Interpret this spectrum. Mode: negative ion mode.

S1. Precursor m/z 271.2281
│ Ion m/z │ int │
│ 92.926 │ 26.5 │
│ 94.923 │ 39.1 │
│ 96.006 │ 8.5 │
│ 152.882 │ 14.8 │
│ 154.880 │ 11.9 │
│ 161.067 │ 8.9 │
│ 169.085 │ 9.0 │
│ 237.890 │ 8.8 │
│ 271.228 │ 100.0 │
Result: Best ion formula, uncertain: C16H31O3-. The spectrum may be mixed. Retention 1122 s. Collision energy 25.

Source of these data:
Organism: Homo sapiens
Instrument: Thermo Q Exactive Orbitrap
Study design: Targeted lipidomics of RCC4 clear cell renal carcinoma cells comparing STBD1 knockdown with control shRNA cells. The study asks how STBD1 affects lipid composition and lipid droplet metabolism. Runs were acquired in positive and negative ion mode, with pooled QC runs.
Run details: method: negative ion mode; extract: methanol-chloroform lipid extraction; medium: DMEM with 10% fetal bovine serum; material: renal cancer cells; genotype: STBD1 knockdown (shSTBD1); strain: RCC4
Title: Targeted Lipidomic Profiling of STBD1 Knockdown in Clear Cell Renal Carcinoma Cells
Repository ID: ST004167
